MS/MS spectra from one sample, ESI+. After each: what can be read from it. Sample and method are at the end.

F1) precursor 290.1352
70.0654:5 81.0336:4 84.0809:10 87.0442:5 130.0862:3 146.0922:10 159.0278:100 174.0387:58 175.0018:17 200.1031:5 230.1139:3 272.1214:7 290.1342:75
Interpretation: Ion formula probably C11H20N3O6+. This scan alone may not settle the call. Retention time: 0.4 min.
Peak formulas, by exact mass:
- m/z 70.0654 C4H8N+
- m/z 81.0336 C5H5O+
- m/z 84.0809 C5H10N+
- m/z 87.0442 C4H7O2+
- m/z 146.0922 C5H12N3O2+
- m/z 174.0387 C6H8NO5+
- m/z 200.1031 C8H14N3O3+
- m/z 290.1342 precursor

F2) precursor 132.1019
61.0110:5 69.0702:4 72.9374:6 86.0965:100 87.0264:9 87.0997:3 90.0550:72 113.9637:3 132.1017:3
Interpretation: [M+H]+ of C6H13NO2; a weak lead is Leucine, CC(C)CC(N)C(=O)O or something close to it. Class: Carboxylic acids and derivatives. Retention time: 0.4 min.
Peak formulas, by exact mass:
- m/z 69.0702 C5H9+
- m/z 86.0965 C5H12N+
- m/z 90.0550 C3H8NO2+
- m/z 132.1017 precursor
Chance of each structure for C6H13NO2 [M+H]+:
- Leucine, CC(C)CC(N)C(=O)O: 0.55
- Isoleucine, CCC(C)C(N)C(=O)O: 0.06
- something else: 0.39

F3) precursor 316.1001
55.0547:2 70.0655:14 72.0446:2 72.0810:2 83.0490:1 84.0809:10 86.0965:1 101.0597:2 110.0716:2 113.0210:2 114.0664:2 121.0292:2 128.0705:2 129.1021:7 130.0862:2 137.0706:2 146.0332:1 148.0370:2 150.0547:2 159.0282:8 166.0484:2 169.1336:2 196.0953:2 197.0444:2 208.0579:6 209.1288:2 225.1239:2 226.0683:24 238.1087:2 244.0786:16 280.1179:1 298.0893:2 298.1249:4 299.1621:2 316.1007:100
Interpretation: Likely N-Acetylmuramic Acid, CC(=O)NC1C(O)OC(CO)C(O)C1OC(C)C(=O)O (C11H19NO8, [M+Na]+). Class: Organooxygen compounds. Retention time: 0.4 min.
Peak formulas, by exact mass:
- m/z 55.0547 C4H7+
- m/z 70.0655 C4H8N+
- m/z 72.0446 C3H6NO+
- m/z 72.0810 C4H10N+
- m/z 83.0490 C5H7O+
- m/z 84.0809 C5H10N+
- m/z 86.0965 C5H12N+
- m/z 101.0597 C5H9O2+
- m/z 113.0210 C3H6NaO3+
- m/z 121.0292 C7H5O2+
- m/z 128.0705 C6H10NO2+
- m/z 130.0862 C6H12NO2+
- m/z 148.0370 C6H7NNaO2+
- m/z 150.0547 C8H8NO2+
- m/z 159.0282 C6H7O5+
- m/z 166.0484 C6H9NNaO3+
- m/z 196.0953 C8H15NNaO3+
- m/z 197.0444 C9H9O5+
- m/z 208.0579 C8H11NNaO4+
- m/z 226.0683 C8H13NNaO5+
- m/z 244.0786 C8H15NNaO6+
- m/z 298.0893 C11H17NNaO7+
- m/z 316.1007 precursor
Chance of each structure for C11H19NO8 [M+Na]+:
- N-Acetylmuramic Acid, CC(=O)NC1C(O)OC(CO)C(O)C1OC(C)C(=O)O: 0.88
- something else: 0.12

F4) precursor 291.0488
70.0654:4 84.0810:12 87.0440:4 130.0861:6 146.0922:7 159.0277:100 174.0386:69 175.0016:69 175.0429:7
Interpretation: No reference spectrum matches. Tentative formulas, best first: C8H12N4O6P+, score 0.27. Low-mass fragments fit 130.0861 C6H12NO2+, 84.0810 C5H10N+. Retention time: 0.4 min.

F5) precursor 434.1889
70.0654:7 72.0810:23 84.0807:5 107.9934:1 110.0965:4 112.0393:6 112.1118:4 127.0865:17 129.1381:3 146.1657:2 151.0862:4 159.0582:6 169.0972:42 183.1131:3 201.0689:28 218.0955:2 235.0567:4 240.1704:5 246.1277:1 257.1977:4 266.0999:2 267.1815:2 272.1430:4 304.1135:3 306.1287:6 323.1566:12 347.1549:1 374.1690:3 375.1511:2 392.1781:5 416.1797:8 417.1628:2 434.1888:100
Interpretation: Ion C17H32N5O4S2+, likely [M+H]+ of C17H31N5O4S2; structure open. Class: Carboxylic acids and derivatives. Retention time: 0.4 min.
Peak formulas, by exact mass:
- m/z 70.0654 C4H8N+
- m/z 72.0810 C4H10N+
- m/z 84.0807 C5H10N+
- m/z 110.0965 C7H12N+
- m/z 112.0393 C5H6NO2+
- m/z 112.1118 C7H14N+
- m/z 127.0865 C6H11N2O+
- m/z 129.1381 C7H17N2+
- m/z 151.0862 C8H11N2O+
- m/z 159.0582 C6H11N2OS+
- m/z 169.0972 C8H13N2O2+
- m/z 183.1131 C9H15N2O2+
- m/z 240.1704 C12H22N3O2+
- m/z 257.1977 C12H25N4O2+
- m/z 266.0999 C9H20N3O2S2+
- m/z 272.1430 C12H22N3O2S+
- m/z 323.1566 C12H27N4O2S2+
- m/z 392.1781 C15H30N5O3S2+
- m/z 416.1797 C17H30N5O3S2+
- m/z 434.1888 precursor

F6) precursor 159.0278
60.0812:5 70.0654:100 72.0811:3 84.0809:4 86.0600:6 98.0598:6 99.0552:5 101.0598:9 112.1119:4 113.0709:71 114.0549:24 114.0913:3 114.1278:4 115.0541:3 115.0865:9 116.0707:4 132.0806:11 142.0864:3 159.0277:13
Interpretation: The ion is C5H4N4NaO+. Possibly formed in the source. Some main peaks are unassigned, so the spectrum may be mixed. Retention time: 0.4 min.

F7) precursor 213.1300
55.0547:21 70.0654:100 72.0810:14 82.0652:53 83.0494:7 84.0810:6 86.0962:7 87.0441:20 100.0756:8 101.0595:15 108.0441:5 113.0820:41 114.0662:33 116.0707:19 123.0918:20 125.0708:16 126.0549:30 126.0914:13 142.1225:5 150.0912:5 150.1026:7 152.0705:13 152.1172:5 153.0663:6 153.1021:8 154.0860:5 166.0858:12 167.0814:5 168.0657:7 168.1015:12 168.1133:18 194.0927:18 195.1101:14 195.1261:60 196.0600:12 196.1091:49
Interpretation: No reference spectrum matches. Formula: undetermined. Low-mass fragments fit 86.0962 C5H12N+, 83.0494 C5H7O+, 55.0547 C4H7+. Retention time: 0.4 min.

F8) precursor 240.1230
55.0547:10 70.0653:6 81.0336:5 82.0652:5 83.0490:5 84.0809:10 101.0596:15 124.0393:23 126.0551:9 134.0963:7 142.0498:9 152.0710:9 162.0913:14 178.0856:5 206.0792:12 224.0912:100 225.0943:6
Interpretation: Ion C12H18NO4+, likely [M+H]+ of C12H17NO4; structure open. This scan alone may not settle the call. Retention time: 0.4 min.
Peak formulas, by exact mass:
- m/z 55.0547 C4H7+
- m/z 70.0653 C4H8N+
- m/z 81.0336 C5H5O+
- m/z 82.0652 C5H8N+
- m/z 83.0490 C5H7O+
- m/z 84.0809 C5H10N+
- m/z 101.0596 C5H9O2+
- m/z 124.0393 C6H6NO2+
- m/z 126.0551 C6H8NO2+
- m/z 134.0963 C9H12N+
- m/z 142.0498 C6H8NO3+
- m/z 152.0710 C8H10NO2+
- m/z 162.0913 C10H12NO+
- m/z 178.0856 C10H12NO2+
- m/z 224.0912 C11H14NO4+

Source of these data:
Organism: Rattus
Acquired on: Q Exactive
Preparation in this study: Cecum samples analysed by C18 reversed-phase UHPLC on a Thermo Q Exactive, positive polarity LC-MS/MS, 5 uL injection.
Material: cecum
Method: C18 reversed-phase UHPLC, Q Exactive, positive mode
Data set: SEED - Rat Cecum
